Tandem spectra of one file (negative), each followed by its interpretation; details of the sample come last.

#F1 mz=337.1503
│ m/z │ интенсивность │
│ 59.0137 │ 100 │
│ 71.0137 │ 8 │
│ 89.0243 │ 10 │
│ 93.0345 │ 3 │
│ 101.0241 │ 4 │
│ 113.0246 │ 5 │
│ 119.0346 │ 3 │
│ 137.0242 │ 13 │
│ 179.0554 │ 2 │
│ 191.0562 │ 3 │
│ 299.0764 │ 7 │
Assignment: Best ion formula, uncertain: C14H25O9-. Estimated probability 0.89. Collision energy 27.5.
Peak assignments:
  m/z 137.0242 C7H5O3-
  m/z 113.0246 C5H5O3-
  m/z 89.0243 C3H5O3-
  m/z 71.0137 C3H3O2-
  m/z 59.0137 C2H3O2-

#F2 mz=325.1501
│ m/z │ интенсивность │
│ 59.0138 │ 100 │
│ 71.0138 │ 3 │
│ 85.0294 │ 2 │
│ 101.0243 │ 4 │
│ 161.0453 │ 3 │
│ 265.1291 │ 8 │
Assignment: Ion C13H25O9-, likely [M+CH3COO]- of C11H22O7; structure open. Estimated probability 0.86. Collision energy 27.5.
Peak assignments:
  m/z 265.1291 C11H21O7- loss of C2H4O2
  m/z 59.0138 C2H3O2-

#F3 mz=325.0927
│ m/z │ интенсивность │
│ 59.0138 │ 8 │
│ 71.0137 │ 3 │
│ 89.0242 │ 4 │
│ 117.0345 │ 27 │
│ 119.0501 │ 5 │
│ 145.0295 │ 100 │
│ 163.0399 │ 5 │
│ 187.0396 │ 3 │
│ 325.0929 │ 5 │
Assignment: [M-H]- of C15H18O8; a weak lead is O=C(C=Cc1ccc(O)cc1)OC1C(O)OC(CO)C(O)C1O or something close to it. Likely class: Cinnamic acids and derivatives. Estimated probability 0.52. Collision energy 27.5.
Peak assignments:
  m/z 325.0929 C15H17O8- precursor
  m/z 163.0399 C9H7O3- loss of C6H10O5
  m/z 145.0295 C9H5O2- loss of C6H12O6
  m/z 119.0501 C8H7O-
  m/z 117.0345 C8H5O-
  m/z 59.0138 C2H3O2-
Candidates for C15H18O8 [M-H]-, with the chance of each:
  O=C(C=Cc1ccc(O)cc1)OC1C(O)OC(CO)C(O)C1O: 0.22
  O=C(C=Cc1ccc(O)cc1)OC1C(CO)OC(O)C(O)C1O: 0.03
  other: 0.75

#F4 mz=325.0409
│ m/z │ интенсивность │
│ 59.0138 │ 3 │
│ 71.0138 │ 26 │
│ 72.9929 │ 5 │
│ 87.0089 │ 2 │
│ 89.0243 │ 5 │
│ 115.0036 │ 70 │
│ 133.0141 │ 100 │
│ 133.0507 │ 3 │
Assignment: Ranked ion formulas (unconfirmed): C10H13O12- (100% of fragment height); C11H17O7S2- (100% of fragment height). If right, neutral C10H14O12, [M-H]-. If C10H13O12-: fragment formulas: 133.0141 C4H5O5-, 115.0036 C4H3O4-, 89.0243 C3H5O3-, 72.9929 C2HO3-, 71.0138 C3H3O2-. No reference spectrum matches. Collision energy 27.5.

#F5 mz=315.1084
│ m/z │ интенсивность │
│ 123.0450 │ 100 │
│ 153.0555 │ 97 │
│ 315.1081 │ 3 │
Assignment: [M-H]- of C14H20O8; a weak lead is Cimidahurinine, OCCc1ccc(O)c(OC2OC(CO)C(O)C(O)C2O)c1 or something close to it. Likely class: Organooxygen compounds. Estimated probability 0.51. Collision energy 27.5.
Peak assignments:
  m/z 315.1081 C14H19O8- precursor
  m/z 153.0555 C8H9O3- loss of C6H10O5
  m/z 123.0450 C7H7O2- loss of C7H12O6
Candidates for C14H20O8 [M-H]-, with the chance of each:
  2-Hydroxy-4-(2-hydroxyethyl)phenyl-beta-D-glucopyranoside, OCCc1ccc(OC2OC(CO)C(O)C(O)C2O)c(O)c1: 0.10
  Cimidahurinine, OCCc1ccc(O)c(OC2OC(CO)C(O)C(O)C2O)c1: 0.05
  other: 0.85

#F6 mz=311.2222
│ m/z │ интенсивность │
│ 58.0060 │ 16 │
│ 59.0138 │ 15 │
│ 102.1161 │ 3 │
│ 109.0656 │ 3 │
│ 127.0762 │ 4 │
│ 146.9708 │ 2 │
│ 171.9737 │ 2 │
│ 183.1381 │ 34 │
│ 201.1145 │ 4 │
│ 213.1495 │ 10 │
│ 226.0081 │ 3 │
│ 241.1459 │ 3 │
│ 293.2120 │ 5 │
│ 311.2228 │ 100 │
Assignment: Tentatively the lipid FA 18:2;O2 (C18H32O4, [M-H]-). Estimated probability 0.66. Collision energy 27.5.
Peak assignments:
  m/z 311.2228 C18H31O4- precursor
  m/z 293.2120 C18H29O3- loss of H2O
  m/z 213.1495 C12H21O3- loss of C6H10O
  m/z 183.1381 C11H19O2- loss of C7H12O2
  m/z 127.0762 C7H11O2- loss of C11H20O2
  m/z 109.0656 C7H9O-
  m/z 59.0138 C2H3O2-

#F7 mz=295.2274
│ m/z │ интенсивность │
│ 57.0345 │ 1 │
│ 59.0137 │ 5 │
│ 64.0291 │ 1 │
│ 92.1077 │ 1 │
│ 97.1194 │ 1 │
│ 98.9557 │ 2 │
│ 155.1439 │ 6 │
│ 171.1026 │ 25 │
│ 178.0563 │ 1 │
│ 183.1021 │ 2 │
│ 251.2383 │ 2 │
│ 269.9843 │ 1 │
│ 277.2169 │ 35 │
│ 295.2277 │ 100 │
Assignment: Likely the lipid FA 18:2;O (C18H32O3, [M-H]-). Estimated probability 0.76. Collision energy 27.5.
Peak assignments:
  m/z 295.2277 C18H31O3- precursor
  m/z 277.2169 C18H29O2- loss of H2O
  m/z 251.2383 C17H31O- loss of CO2
  m/z 183.1021 C10H15O3- loss of C8H16
  m/z 171.1026 C9H15O3- loss of C9H16
  m/z 155.1439 C10H19O- loss of C8H12O2
  m/z 59.0137 C2H3O2-
  m/z 57.0345 C3H5O-

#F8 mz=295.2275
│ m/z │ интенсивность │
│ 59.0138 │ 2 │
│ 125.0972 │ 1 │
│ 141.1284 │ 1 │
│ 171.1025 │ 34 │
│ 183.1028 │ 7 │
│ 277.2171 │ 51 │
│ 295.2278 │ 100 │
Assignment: Likely the lipid FA 18:2;O (C18H32O3, [M-H]-). Estimated probability 0.78. Collision energy 27.5.
Peak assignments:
  m/z 295.2278 C18H31O3- precursor
  m/z 277.2171 C18H29O2- loss of H2O
  m/z 183.1028 C10H15O3- loss of C8H16
  m/z 171.1025 C9H15O3- loss of C9H16

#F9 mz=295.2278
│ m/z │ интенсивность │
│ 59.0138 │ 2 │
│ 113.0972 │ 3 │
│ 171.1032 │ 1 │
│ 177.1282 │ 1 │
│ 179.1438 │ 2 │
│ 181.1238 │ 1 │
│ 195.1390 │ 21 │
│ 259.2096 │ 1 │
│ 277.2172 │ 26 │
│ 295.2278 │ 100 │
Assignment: Tentatively the lipid FA 18:2;O (C18H32O3, [M-H]-). Estimated probability 0.56. Collision energy 27.5.
Peak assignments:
  m/z 295.2278 C18H31O3- precursor
  m/z 277.2172 C18H29O2- loss of H2O
  m/z 195.1390 C12H19O2- loss of C6H12O
  m/z 179.1438 C12H19O- loss of C6H12O2
  m/z 113.0972 C7H13O- loss of C11H18O2
  m/z 59.0138 C2H3O2-

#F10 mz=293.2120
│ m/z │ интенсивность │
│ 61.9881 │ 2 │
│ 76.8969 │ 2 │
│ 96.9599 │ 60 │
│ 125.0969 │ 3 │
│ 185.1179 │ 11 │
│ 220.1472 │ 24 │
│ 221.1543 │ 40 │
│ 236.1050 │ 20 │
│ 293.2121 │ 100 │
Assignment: Composition C18H29O3-; not identified further. Collision energy 27.5.

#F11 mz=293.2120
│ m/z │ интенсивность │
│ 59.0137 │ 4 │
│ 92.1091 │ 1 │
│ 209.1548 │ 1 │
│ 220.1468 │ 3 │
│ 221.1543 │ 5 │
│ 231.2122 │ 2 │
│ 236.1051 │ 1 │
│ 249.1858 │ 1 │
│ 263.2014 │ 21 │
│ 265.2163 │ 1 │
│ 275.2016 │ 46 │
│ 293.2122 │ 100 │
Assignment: Tentatively the lipid FA 18:3;O (C18H30O3, [M-H]-). Estimated probability 0.56. Collision energy 27.5.
Peak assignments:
  m/z 293.2122 C18H29O3- precursor
  m/z 275.2016 C18H27O2- loss of H2O
  m/z 263.2014 C17H27O2- loss of CH2O
  m/z 231.2122 C17H27- loss of CH2O3
  m/z 221.1543 C14H21O2- loss of C4H8O
  m/z 59.0137 C2H3O2-

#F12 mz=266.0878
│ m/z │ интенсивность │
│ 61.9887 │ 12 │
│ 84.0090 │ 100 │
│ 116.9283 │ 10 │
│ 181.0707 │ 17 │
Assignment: Best ion formula, uncertain: C9H16NO8-. Estimated probability 0.76. Collision energy 27.5.
Peak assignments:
  m/z 181.0707 C6H13O6- loss of C3H3NO2
  m/z 84.0090 C3H2NO2- loss of C6H14O6

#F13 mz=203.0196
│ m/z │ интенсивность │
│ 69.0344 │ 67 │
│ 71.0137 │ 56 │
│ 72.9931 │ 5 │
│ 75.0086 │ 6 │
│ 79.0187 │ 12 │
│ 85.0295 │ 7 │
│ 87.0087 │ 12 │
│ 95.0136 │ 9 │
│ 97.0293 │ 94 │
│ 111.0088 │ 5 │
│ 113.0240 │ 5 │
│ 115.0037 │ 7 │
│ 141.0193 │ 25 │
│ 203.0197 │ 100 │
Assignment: Tentatively Daucic acid, O=C(O)C1=CC(O)C(O)C(C(=O)O)O1 (C7H8O7, [M-H]-). Estimated probability 0.62. Collision energy 27.5.
Peak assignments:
  m/z 203.0197 C7H7O7- precursor
  m/z 141.0193 C6H5O4- loss of CH2O3
  m/z 115.0037 C4H3O4- loss of C3H4O3
  m/z 113.0240 C5H5O3- loss of C2H2O4
  m/z 111.0088 C5H3O3- loss of C2H4O4
  m/z 97.0293 C5H5O2- loss of C2H2O5
  m/z 95.0136 C5H3O2- loss of C2H4O5
  m/z 87.0087 C3H3O3- loss of C4H4O4
  m/z 85.0295 C4H5O2- loss of C3H2O5
  m/z 79.0187 C5H3O- loss of C2H4O6
  m/z 75.0086 C2H3O3- loss of C5H4O4
  m/z 72.9931 C2HO3- loss of C5H6O4
  m/z 71.0137 C3H3O2- loss of C4H4O5
  m/z 69.0344 C4H5O- loss of C3H2O6
Candidates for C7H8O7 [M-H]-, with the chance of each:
  Daucic acid, O=C(O)C1=CC(O)C(O)C(C(=O)O)O1: 0.62
  O=C(O)CC(O)C1OC(=O)C(O)=C1O: 0.04
  other: 0.34

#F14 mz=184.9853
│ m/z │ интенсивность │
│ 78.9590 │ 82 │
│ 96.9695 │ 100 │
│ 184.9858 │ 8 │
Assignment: Tentatively 3-phosphoglyceric acid, O=C(O)C(O)COP(=O)(O)O (C3H7O7P, [M-H]-). Estimated probability 0.59. Collision energy 27.5.
Peak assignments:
  m/z 184.9858 C3H6O7P- precursor
  m/z 96.9695 H2O4P- loss of C3H4O3
  m/z 78.9590 O3P- loss of C3H6O4
Candidates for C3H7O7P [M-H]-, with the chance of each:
  3-phosphoglyceric acid, O=C(O)C(O)COP(=O)(O)O: 0.59
  2-phosphoglyceric acid, O=C(O)C(CO)OP(=O)(O)O: 0.22
  phosphono 2,3-dihydroxypropanoate, O=C(OP(=O)(O)O)C(O)CO: 0.03
  other: 0.16

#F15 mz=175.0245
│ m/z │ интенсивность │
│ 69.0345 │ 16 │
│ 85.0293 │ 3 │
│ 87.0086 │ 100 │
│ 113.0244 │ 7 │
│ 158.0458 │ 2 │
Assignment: Best ion formula, uncertain: C6H7O6-. This spectrum alone may not be enough to confirm it. Estimated probability 0.75. Collision energy 27.5.
Peak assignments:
  m/z 113.0244 C5H5O3- loss of CH2O3
  m/z 87.0086 C3H3O3- loss of C3H4O3
  m/z 69.0345 C4H5O- loss of C2H2O5

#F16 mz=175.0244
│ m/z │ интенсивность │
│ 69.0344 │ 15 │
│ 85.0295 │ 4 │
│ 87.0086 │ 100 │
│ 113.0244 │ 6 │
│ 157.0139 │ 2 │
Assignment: Best ion formula, uncertain: C6H7O6-. This spectrum alone may not be enough to confirm it. Estimated probability 0.75. Collision energy 27.5.
Peak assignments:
  m/z 113.0244 C5H5O3- loss of CH2O3
  m/z 87.0086 C3H3O3- loss of C3H4O3
  m/z 69.0344 C4H5O- loss of C2H2O5

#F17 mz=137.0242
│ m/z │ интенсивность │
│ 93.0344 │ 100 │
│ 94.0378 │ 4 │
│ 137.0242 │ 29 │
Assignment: Tentatively Salicylic acid, O=C(O)c1ccccc1O (C7H6O3, [M-H]-). Estimated probability 0.52. Collision energy 27.5.
Peak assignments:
  m/z 137.0242 C7H5O3- precursor
  m/z 93.0344 C6H5O- loss of CO2
Candidates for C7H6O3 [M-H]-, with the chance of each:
  Salicylic acid, O=C(O)c1ccccc1O: 0.52
  4-Hydroxybenzoic acid, O=C(O)c1ccc(O)cc1: 0.18
  O=C(O)C1=CC(=CO)C=C1: 0.05
  other: 0.25

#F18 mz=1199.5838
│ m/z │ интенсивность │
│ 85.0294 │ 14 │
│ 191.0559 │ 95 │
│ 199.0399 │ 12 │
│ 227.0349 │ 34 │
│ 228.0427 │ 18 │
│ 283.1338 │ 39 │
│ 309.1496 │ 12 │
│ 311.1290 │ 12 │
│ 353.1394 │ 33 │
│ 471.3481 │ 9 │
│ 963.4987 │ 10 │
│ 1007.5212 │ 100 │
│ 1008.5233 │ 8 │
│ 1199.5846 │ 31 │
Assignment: Fragments with one fitting formula: 85.0294 C4H5O2-. Formula: undetermined. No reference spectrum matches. Collision energy 27.5.

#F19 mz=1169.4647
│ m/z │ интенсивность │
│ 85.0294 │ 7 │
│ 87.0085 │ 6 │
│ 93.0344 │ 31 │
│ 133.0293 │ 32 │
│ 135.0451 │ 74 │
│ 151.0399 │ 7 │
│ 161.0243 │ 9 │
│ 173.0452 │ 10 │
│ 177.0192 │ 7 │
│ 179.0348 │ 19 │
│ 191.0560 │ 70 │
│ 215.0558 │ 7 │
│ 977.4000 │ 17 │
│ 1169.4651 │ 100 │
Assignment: Fragments with one fitting formula: 93.0344 C6H5O-, 87.0085 C3H3O3-, 85.0294 C4H5O2-. Possible markers: 93.0344 (phenolate). Formula: undetermined. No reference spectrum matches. Collision energy 27.5.

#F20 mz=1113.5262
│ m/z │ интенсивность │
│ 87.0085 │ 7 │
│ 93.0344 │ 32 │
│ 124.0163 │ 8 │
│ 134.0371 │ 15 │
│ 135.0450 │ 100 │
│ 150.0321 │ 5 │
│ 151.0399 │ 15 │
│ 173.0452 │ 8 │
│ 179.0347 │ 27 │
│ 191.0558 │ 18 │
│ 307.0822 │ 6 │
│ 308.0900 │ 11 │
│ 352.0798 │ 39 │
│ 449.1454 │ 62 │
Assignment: Fragments with one fitting formula: 93.0344 C6H5O-, 87.0085 C3H3O3-. Possible markers: 93.0344 (phenolate). Formula: undetermined. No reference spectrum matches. Collision energy 27.5.

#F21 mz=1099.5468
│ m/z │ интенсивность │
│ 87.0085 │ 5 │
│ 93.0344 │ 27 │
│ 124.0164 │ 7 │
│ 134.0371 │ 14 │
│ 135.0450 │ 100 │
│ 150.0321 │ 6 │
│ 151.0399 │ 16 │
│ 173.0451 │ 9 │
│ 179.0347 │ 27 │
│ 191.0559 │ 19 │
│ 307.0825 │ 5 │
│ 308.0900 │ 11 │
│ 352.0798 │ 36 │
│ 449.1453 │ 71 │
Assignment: Best ion formula, uncertain: C58H83O20-. Estimated probability 0.87. Collision energy 27.5.
Peak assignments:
  m/z 449.1453 C22H25O10-
  m/z 352.0798 C16H16O9-•
  m/z 308.0900 C15H16O7-•
  m/z 307.0825 C15H15O7-
  m/z 191.0559 C7H11O6-
  m/z 179.0347 C9H7O4-
  m/z 173.0451 C7H9O5-
  m/z 151.0399 C8H7O3-
  m/z 135.0450 C8H7O2-
  m/z 134.0371 C8H6O2-•
  m/z 93.0344 C6H5O-
  m/z 87.0085 C3H3O3-

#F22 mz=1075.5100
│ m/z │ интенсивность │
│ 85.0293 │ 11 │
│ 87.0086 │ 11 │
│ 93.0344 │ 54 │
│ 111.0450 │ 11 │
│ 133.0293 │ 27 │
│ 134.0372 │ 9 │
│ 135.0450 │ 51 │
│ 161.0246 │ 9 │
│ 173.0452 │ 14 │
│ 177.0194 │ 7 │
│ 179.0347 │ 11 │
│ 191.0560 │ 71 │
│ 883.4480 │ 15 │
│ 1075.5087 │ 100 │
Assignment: Fragments with one fitting formula: 111.0450 C6H7O2-, 93.0344 C6H5O-, 87.0086 C3H3O3-, 85.0293 C4H5O2-. Possible markers: 93.0344 (phenolate). Formula: undetermined. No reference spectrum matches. Collision energy 27.5.

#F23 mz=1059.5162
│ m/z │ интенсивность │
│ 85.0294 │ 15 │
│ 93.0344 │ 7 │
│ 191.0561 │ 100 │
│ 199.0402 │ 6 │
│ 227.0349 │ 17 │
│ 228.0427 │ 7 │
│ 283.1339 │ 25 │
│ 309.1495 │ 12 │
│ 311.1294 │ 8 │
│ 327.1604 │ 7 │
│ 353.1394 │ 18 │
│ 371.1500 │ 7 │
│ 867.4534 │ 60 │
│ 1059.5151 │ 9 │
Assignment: Fragments with one fitting formula: 93.0344 C6H5O-, 85.0294 C4H5O2-. Formula: undetermined. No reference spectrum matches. Collision energy 27.5.

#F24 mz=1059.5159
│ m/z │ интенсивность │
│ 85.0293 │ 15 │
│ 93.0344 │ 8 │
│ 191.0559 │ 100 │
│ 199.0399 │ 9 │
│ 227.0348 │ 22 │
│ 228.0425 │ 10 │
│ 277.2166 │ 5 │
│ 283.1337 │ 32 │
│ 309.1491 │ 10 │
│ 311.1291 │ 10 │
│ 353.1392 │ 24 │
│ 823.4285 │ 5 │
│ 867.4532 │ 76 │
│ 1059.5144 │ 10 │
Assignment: Fragments with one fitting formula: 93.0344 C6H5O-, 85.0293 C4H5O2-. Formula: undetermined. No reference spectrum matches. Collision energy 27.5.

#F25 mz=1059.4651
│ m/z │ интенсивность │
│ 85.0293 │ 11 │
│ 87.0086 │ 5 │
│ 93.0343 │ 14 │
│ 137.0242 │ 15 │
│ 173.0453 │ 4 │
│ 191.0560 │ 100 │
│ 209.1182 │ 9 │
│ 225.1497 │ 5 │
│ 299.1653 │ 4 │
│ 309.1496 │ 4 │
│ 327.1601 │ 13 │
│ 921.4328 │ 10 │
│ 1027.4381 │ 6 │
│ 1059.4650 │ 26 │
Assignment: Fragments with one fitting formula: 93.0343 C6H5O-, 85.0293 C4H5O2-. Formula: undetermined. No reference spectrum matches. Collision energy 27.5.

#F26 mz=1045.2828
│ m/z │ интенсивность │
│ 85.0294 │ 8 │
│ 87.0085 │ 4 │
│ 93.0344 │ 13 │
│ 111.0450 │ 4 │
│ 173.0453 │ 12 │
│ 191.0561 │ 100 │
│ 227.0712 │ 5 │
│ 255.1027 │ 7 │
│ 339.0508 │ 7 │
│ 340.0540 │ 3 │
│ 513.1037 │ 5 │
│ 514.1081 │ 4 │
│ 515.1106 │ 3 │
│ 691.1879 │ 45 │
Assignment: Fragments with one fitting formula: 173.0453 C7H9O5-, 93.0344 C6H5O-, 85.0294 C4H5O2-. Formula: undetermined. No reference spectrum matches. Collision energy 27.5.

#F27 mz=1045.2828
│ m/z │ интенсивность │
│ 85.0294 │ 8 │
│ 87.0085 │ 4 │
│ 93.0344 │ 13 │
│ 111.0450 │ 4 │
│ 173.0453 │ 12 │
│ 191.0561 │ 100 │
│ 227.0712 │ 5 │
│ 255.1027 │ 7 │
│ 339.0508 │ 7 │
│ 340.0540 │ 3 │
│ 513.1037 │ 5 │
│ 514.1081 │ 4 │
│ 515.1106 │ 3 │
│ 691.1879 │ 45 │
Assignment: Fragments with one fitting formula: 173.0453 C7H9O5-, 93.0344 C6H5O-, 85.0294 C4H5O2-. Formula: undetermined. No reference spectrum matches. Collision energy 27.5.

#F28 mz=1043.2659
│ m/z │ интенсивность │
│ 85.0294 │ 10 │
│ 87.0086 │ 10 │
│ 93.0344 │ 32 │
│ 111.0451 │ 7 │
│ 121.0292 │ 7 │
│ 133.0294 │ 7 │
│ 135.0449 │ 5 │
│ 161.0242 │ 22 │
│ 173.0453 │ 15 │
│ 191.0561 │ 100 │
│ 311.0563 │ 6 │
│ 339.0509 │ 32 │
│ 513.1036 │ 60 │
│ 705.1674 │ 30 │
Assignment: Ion C48H51O26-, likely [M-H]- of C48H52O26; structure open. Estimated probability 0.75. Collision energy 27.5.
Peak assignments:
  m/z 705.1674 C32H33O18-
  m/z 513.1036 C25H21O12-
  m/z 339.0509 C18H11O7-
  m/z 311.0563 C17H11O6-
  m/z 191.0561 C7H11O6-
  m/z 173.0453 C7H9O5-
  m/z 161.0242 C9H5O3-
  m/z 135.0449 C8H7O2-
  m/z 133.0294 C8H5O2-
  m/z 121.0292 C7H5O2-
  m/z 111.0451 C6H7O2-
  m/z 93.0344 C6H5O-
  m/z 87.0086 C3H3O3-
  m/z 85.0294 C4H5O2-

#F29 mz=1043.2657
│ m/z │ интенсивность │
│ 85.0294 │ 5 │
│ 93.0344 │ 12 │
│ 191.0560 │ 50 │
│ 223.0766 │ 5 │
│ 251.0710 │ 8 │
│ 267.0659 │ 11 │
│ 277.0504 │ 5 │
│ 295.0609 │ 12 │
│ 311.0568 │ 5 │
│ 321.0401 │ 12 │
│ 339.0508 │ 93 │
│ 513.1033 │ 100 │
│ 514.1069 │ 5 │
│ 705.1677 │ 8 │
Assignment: Ion C48H51O26-, likely [M-H]- of C48H52O26; structure open. Estimated probability 0.77. Collision energy 27.5.
Peak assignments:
  m/z 705.1677 C32H33O18-
  m/z 513.1033 C25H21O12-
  m/z 339.0508 C18H11O7-
  m/z 311.0568 C17H11O6-
  m/z 295.0609 C17H11O5-
  m/z 277.0504 C17H9O4-
  m/z 267.0659 C16H11O4-
  m/z 251.0710 C16H11O3-
  m/z 223.0766 C15H11O2-
  m/z 191.0560 C7H11O6-
  m/z 93.0344 C6H5O-
  m/z 85.0294 C4H5O2-

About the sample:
Study organism: Nerium oleander
Instrument: Q Exactive
Title: Reference metabolome of Nerium oleander, several tissues, redundant spectra removed
